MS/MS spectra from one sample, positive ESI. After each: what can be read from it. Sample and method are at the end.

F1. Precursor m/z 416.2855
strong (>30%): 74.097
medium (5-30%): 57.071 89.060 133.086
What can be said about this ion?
Best ion formula, uncertain: C18H42NO9+. tR 171 s.
Fragment ions: 57.071 C4H9+; 89.060 C4H9O2+; 133.086 C6H13O3+

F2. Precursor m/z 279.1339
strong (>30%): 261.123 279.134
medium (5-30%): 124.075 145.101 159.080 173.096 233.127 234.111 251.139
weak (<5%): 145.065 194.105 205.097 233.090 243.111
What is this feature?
Ion C14H19N2O4+, likely [M+H]+ of C14H18N2O4; structure open. tR 171 s.
Fragment ions: 124.075 C7H10NO+; 145.065 C10H9O+; 145.101 C11H13+; 159.080 C11H11O+; 173.096 C12H13O+; 205.097 C11H13N2O2+; 261.123 C14H17N2O3+; 279.134 C14H19N2O4+ (precursor)

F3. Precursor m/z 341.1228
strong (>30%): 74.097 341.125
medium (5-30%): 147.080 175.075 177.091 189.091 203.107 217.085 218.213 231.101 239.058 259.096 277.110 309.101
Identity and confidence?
Best ion formula, uncertain: C16H21O8+. tR 172 s.
Fragment ions: 147.080 C10H11O+; 175.075 C11H11O2+; 177.091 C11H13O2+; 189.091 C12H13O2+; 203.107 C13H15O2+; 341.125 C16H21O8+ (precursor)

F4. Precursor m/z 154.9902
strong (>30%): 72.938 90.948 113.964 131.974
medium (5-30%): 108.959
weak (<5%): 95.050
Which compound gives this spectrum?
Reads as inorganic or metal-containing ion. tR 172 s.

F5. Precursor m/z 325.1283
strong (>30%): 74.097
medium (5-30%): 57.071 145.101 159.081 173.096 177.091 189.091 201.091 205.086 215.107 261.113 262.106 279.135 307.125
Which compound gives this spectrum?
Ion C16H21O7+, likely [M+H]+ of C16H20O7; structure open. Some main peaks are unassigned, so the spectrum may be mixed. tR 173 s.

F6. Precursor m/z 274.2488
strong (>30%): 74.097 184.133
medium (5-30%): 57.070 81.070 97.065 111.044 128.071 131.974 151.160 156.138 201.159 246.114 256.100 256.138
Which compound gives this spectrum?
By mass alone: 156.138 C9H18NO+, 74.097 C4H12N+, 57.070 C4H9+. Ranked ion formulas (unconfirmed): C14H32N3O2+ 0.14. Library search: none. tR 174 s.

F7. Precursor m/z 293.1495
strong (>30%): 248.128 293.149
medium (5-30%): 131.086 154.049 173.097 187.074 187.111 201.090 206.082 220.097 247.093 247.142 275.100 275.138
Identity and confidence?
Best ion formula, uncertain: C15H21N2O4+. tR 174 s.
Fragment ions: 131.086 C10H11+; 154.049 C7H8NO3+; 173.097 C12H13O+; 187.111 C13H15O+; 206.082 C11H12NO3+; 220.097 C12H14NO3+; 248.128 C14H18NO3+; 293.149 C15H21N2O4+ (precursor)
Structure candidates for C15H20N2O4 [M+H]+, most likely first: Epiderstatin, CC1CC(C)C(O)=NC1=CC(=O)CC1CC(=O)N=C(O)C1: 14%; Bripiodionen, CC(C)C1OC(=C2C(=O)C(CC(N)=O)N=C2O)C=CC1C: 8%; not listed: 78%

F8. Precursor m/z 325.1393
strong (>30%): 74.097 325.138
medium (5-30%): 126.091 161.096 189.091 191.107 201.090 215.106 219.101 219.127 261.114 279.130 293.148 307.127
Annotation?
Best ion formula, uncertain: C15H21N2O6+. This scan alone may not settle the call. tR 174 s.
Fragment ions: 74.097 C4H12N+; 126.091 C7H12NO+; 161.096 C11H13O+; 189.091 C12H13O2+; 191.107 C12H15O2+; 325.138 C15H21N2O6+ (precursor)

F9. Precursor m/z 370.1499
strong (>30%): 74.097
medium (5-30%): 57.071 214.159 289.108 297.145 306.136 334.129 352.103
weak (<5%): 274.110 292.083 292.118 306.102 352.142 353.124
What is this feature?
Best ion formula, uncertain: C17H24NO8+. This scan alone may not settle the call. tR 175 s.
Fragment ions: 57.071 C4H9+; 74.097 C4H12N+; 214.159 C15H20N+; 289.108 C16H17O5+; 292.118 C15H18NO5+; 334.129 C17H20NO6+; 353.124 C17H21O8+

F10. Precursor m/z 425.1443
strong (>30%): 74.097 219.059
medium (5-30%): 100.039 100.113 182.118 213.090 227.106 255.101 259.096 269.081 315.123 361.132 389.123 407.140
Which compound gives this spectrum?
Best ion formula, uncertain: C20H25O10+. This scan alone may not settle the call. Some main peaks are unassigned, so the spectrum may be mixed. tR 176 s.

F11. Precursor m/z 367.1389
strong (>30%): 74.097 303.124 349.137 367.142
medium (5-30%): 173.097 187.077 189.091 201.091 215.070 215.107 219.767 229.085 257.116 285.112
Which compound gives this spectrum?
Neutral losses: CH2O2 + H2O to 303.124, C6H12O6 to 187.077. By mass alone: 74.097 C4H12N+. No confident formula. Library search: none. tR 177 s.

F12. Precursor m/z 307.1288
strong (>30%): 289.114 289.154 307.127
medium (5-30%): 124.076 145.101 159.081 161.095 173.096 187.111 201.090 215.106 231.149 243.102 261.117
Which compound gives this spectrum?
By mass alone: 173.096 C12H13O+, 124.076 C7H10NO+. No confident formula. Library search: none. tR 177 s.

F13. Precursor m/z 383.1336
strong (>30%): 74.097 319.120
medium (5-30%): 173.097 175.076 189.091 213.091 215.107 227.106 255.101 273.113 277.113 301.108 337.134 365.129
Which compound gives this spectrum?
Ion C18H23O9+, likely [M+H]+ of C18H22O9; structure open. tR 180 s.
Fragment ions: 173.097 C12H13O+; 175.076 C11H11O2+; 189.091 C12H13O2+; 213.091 C14H13O2+; 215.107 C14H15O2+; 273.113 C16H17O4+; 301.108 C17H17O5+

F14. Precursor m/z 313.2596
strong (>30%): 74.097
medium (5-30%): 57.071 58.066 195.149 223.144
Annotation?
By mass alone: 74.097 C4H12N+. Ranked ion formulas (unconfirmed): C16H33N4O2+ 0.28. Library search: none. tR 180 s.

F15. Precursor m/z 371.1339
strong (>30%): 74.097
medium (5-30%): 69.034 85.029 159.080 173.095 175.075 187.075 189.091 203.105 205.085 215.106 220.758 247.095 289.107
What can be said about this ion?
Ion formula C17H23O9+; adduct and structure open. This scan alone may not settle the call. tR 182 s.

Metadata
Source given for the study: environmental samples
Mass spectrometer: Q Exactive
Study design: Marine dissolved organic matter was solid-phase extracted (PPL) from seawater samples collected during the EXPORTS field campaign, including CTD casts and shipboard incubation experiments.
Setting: shipboard incubation experiment
Material: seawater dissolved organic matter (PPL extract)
Method: LC-MS/MS positive mode, Q Exactive
Dataset: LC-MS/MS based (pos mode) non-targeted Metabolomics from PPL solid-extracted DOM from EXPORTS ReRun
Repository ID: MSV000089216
